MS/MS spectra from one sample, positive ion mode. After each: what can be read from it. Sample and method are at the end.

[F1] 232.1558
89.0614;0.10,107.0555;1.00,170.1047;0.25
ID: Best ion formula, uncertain: C11H22NO4+. This scan alone may not settle the call. Much of the strong signal is not assigned to this ion. Elutes at 3.1 min.

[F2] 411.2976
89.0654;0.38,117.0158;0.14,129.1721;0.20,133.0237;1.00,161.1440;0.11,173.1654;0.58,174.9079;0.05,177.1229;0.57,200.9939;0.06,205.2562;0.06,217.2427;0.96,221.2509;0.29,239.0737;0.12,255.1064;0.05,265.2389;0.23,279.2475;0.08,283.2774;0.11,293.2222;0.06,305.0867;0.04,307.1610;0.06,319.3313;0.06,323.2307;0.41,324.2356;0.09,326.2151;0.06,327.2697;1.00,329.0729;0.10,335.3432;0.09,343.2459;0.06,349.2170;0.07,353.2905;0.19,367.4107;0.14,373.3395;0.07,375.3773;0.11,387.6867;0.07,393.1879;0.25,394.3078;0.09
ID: Composition C20H43O8+; not identified further. This scan alone may not settle the call. Much of the strong signal is not assigned to this ion. Elutes at 3.6 min.

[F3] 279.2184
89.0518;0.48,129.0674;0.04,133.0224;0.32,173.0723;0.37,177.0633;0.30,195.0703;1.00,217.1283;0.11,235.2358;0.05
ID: Composition C14H31O5+; not identified further. This scan alone may not settle the call. Much of the strong signal is not assigned to this ion. Elutes at 3.7 min.

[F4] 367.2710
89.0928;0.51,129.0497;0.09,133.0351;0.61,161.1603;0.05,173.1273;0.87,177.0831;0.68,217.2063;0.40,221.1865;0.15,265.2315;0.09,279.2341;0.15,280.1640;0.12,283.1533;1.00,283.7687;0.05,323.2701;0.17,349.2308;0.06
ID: Composition C18H39O7+; not identified further. This scan alone may not settle the call. Much of the strong signal is not assigned to this ion. Elutes at 3.6 min.

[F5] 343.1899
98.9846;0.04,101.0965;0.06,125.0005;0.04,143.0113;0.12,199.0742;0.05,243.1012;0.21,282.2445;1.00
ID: C14H32O7P+; most likely C14H31O7P as [M+H]+. No structure assigned. Much of the strong signal is not assigned to this ion. Elutes at 3.7 min.

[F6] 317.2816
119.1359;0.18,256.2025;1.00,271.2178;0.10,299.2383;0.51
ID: Composition C17H37N2O3+; not identified further. This scan alone may not settle the call. Elutes at 3.4 min.

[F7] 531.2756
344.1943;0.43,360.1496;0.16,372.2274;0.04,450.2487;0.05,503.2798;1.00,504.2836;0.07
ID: Composition C30H31N10+; not identified further. This scan alone may not settle the call. Elutes at 3.5 min.

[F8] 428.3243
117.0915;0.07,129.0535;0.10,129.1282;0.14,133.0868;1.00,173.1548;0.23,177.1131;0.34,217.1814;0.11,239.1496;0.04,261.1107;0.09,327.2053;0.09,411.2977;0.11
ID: [M+NH4]+ of C20H42O8; best candidate, uncertain: CCCCCCOCCOCCOCCOCCOCCOCCOCCO. Estimated probability 0.50. Elutes at 3.5 min.
Fragment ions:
411.2977: C20H43O8+
239.1496: C10H23O6+
217.1814: C12H25O3+
177.1131: C8H17O4+
173.1548: C10H21O2+
133.0868: C6H13O3+
129.1282: C8H17O+
117.0915: C6H13O2+
Chance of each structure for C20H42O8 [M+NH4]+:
CCCCCCOCCOCCOCCOCCOCCOCCOCCO 50%
CCC(C)CCOCCOCCOCCOCCOCCOCCOCCO 10%
CC(C)(C)CCOCCOCCOCCOCCOCCOCCOCCO 6%
CCCC(C)COCCOCCOCCOCCOCCOCCOCCO 3%
none of these 31%

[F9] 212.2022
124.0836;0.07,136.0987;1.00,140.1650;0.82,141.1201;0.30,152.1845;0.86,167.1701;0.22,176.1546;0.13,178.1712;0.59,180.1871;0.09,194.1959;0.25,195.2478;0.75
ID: Best ion formula, uncertain: C13H26NO+. This scan alone may not settle the call. Much of the strong signal is not assigned to this ion. Elutes at 3.8 min.

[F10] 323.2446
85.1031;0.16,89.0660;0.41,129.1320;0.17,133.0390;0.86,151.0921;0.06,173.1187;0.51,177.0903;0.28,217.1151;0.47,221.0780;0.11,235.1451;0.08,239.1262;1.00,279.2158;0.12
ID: Composition C16H35O6+; not identified further. This scan alone may not settle the call. Much of the strong signal is not assigned to this ion. Elutes at 3.6 min.

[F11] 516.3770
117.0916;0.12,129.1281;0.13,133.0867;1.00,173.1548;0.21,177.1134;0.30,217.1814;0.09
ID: [M+NH4]+ of C24H50O10; best candidate, uncertain: CCCCCCOCCOCCOCCOCCOCCOCCOCCOCCOCCO. Class: Organooxygen compounds. Estimated probability 0.62. Elutes at 3.4 min.
Fragment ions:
217.1814: C12H25O3+
177.1134: C8H17O4+
173.1548: C10H21O2+
133.0867: C6H13O3+
129.1281: C8H17O+
117.0916: C6H13O2+
Chance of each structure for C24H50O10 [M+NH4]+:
CCCCCCOCCOCCOCCOCCOCCOCCOCCOCCOCCO 62%
CCC(C)CCOCCOCCOCCOCCOCCOCCOCCOCCOCCO (in silico) 3%
none of these 35%

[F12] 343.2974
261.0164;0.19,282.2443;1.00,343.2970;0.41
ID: Best ion formula, uncertain: C19H39N2O3+. This scan alone may not settle the call. Estimated probability 0.88. Elutes at 3.3 min.
Fragment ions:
343.2970: C19H39N2O3+ precursor
282.2443: C17H32NO2+

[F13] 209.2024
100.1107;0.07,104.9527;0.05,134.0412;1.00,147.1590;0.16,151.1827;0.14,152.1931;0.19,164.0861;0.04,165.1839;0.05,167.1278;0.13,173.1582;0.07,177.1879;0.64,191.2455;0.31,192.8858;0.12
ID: Best ion formula, uncertain: C13H25N2+. This scan alone may not settle the call. Much of the strong signal is not assigned to this ion. Elutes at 3.3 min.

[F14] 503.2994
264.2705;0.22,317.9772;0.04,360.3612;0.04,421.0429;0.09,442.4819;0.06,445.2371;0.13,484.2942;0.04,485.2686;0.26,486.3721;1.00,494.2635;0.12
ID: Best ion formula, uncertain: C24H43N2O9+. This ion alone may not settle the call. Much of the strong signal is not assigned to this ion. Elutes at 3.5 min.

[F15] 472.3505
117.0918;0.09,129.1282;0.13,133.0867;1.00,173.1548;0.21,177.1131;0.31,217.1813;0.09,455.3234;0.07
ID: [M+NH4]+ of C22H46O9; best candidate, uncertain: CCCCCCOCCOCCOCCOCCOCCOCCOCCOCCO. Class: Organooxygen compounds. Estimated probability 0.66. Elutes at 3.5 min.
Fragment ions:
455.3234: C22H47O9+
217.1813: C12H25O3+
177.1131: C8H17O4+
173.1548: C10H21O2+
133.0867: C6H13O3+
129.1282: C8H17O+
117.0918: C6H13O2+
Chance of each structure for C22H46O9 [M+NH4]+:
CCCCCCOCCOCCOCCOCCOCCOCCOCCOCCO 66%
CCC(C)CCOCCOCCOCCOCCOCCOCCOCCOCCO 8%
none of these 26%

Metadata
Sample origin: Homo sapiens
MS platform: LTQ Orbitrap Velos
Treatment: viral protein NSP8 plasmid
Time: 48 h
Material: cells
Strain: HEK293T
Data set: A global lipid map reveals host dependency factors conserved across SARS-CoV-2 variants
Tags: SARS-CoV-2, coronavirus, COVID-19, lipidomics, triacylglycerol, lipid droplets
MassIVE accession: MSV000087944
